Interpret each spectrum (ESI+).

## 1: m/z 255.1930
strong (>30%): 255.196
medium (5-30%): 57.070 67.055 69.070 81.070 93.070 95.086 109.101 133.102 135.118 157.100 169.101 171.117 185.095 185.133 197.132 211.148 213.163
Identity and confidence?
Unassigned. Retention time: 573 s.

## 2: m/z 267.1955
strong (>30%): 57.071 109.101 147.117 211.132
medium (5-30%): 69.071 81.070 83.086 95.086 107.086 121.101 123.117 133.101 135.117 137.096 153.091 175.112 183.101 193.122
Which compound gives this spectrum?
Losses from the precursor: C4H8 to 211.132. Low-mass fragments fit 153.091 C9H13O2+, 147.117 C11H15+, 137.096 C9H13O+, 135.117 C10H15+, 133.101 C10H13+, 123.117 C9H15+, 121.101 C9H13+, 109.101 C8H13+, 107.086 C8H11+, 95.086 C7H11+, 81.070 C6H9+. Retention time: 573 s.

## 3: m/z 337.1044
strong (>30%): 337.104 [C18H18NaO5+ (precursor)]
medium (5-30%): 89.876 95.086 [C7H11+] 107.086 [C8H11+] 121.101 [C9H13+] 123.117 133.101 [C10H13+] 183.118 [C14H15+ loss of C4H3NaO5] 319.224
Annotation?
Composition C18H18NaO5+; not identified further. Another ion of the same compound would help confirm this. (p = 0.97). Retention time: 575 s.

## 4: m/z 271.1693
strong (>30%): 271.169 [C18H23O2+ (precursor)]
medium (5-30%): 95.086 [C7H11+ loss of C11H12O2] 109.101 [C8H13+ loss of C10H10O2] 173.096 [C12H13O+ loss of C6H10O] 211.111 [C15H15O+ loss of C3H8O] 253.158 [C18H21O+ loss of H2O] 254.113
weak (<5%): 93.070 [C7H9+ loss of C11H14O2] 119.086 [C9H11+ loss of C9H12O2] 121.101 [C9H13+ loss of C9H10O2] 145.101 [C11H13+ loss of C7H10O2] 197.132 [C15H17+ loss of C3H6O2] 211.147 215.106 [C14H15O2+ loss of C4H8] 215.143 [C15H19O+ loss of C3H4O] 225.164 [C17H21+ loss of CH2O2] 243.174 [C17H23O+ loss of CO] 253.196
What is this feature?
Composition C18H23O2+; not identified further. A better scan would help confirm this. (p = 0.97). Retention time: 576 s.

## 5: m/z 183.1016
strong (>30%): 93.070 [C7H9+ loss of C3H6O3] 95.050 [C6H7O+ loss of C4H8O2] 113.964 121.065 [C8H9O+ loss of C2H6O2]
medium (5-30%): 53.039 [C4H5+ loss of C6H10O3] 72.938 89.060 [C4H9O2+ loss of C6H6O] 91.055 [C7H7+ loss of C3H8O3] 103.055 [C8H7+ loss of C2H8O3] 105.034 [C7H5O+ loss of C3H10O2] 105.045 131.974 132.958 155.975 159.969
weak (<5%): 102.949 141.958 155.085
Which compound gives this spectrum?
[M+H]+ of C10H14O3; best candidate, uncertain: 2-(2-phenoxyethoxy)ethanol, OCCOCCOc1ccccc1. (p = 0.66). Retention time: 579 s.
Ranked candidates for C10H14O3 [M+H]+: 2-(2-phenoxyethoxy)ethanol, OCCOCCOc1ccccc1: 0.66 | not listed: 0.34

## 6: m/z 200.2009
strong (>30%): 200.201 [C12H26NO+ (precursor)]
medium (5-30%): 57.071 [C4H9+ loss of C8H17NO] 74.061 [C3H8NO+ loss of C9H18] 88.076 [C4H10NO+ loss of C8H16] 102.092 [C5H12NO+ loss of C7H14]
weak (<5%): 50.049 55.055 [C4H7+ loss of C8H19NO] 69.071 [C5H9+ loss of C7H17NO] 71.050 [C4H7O+ loss of C8H19N] 71.086 [C5H11+ loss of C7H15NO] 83.086 [C6H11+ loss of C6H15NO] 85.102 [C6H13+ loss of C6H13NO] 86.061 95.086 [C7H11+ loss of C5H15NO] 97.102 100.076 [C5H10NO+ loss of C7H16] 116.107 [C6H14NO+ loss of C6H12] 130.123 [C7H16NO+ loss of C5H10]
What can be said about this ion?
Likely Dodecanamide, CCCCCCCCCCCC(N)=O or a close isomer (C12H25NO, [M+H]+). Likely class: Fatty Acyls. (p = 0.76). Retention time: 580 s.
Ranked candidates for C12H25NO [M+H]+: Dodecanamide, CCCCCCCCCCCC(N)=O: 0.76 | not listed: 0.24

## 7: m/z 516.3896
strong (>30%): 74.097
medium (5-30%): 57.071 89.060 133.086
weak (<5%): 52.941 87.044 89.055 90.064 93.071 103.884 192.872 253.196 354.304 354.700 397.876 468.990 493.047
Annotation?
Low-mass fragments fit 133.086 C6H13O3+, 89.060 C4H9O2+. Retention time: 582 s.

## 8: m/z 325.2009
strong (>30%): 209.117 [C12H17O3+ loss of C6H12O2] 237.112 [C13H17O4+ loss of C5H12O]
medium (5-30%): 57.071 [C4H9+] 111.044 [C6H7O2+] 153.055 [C8H9O3+ loss of C10H20O2] 181.049 [C9H9O4+ loss of C9H20O] 191.107 [C12H15O2+ loss of C6H14O3] 269.138 [C14H21O5+ loss of C4H8]
weak (<5%): 83.049 115.039 125.060 149.096 163.111 181.122 219.101 237.140 251.128 293.175
Best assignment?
Ion C18H29O5+, likely [M+H]+ of C18H28O5; structure open. (p = 0.84). Retention time: 584 s.

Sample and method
Source given for the study: environmental samples
Instrument: Q Exactive HF
Preparation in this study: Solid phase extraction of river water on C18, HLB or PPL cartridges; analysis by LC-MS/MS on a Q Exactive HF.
Study design: Comparison of three solid phase extraction sorbents (C18, HLB, PPL) for extracting dissolved organic matter from river water for non-targeted LC-MS/MS. Two water types (RH2O and aH2O) were extracted with each sorbent, alongside blanks and a QC mix.
Sample: material: river water dissolved organic matter; extract: C18 solid phase extraction
Dataset: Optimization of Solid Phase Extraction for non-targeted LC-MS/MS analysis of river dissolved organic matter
Tags: DOM, River, Non-targeted metabolomics, SPE, LC-MS/MS
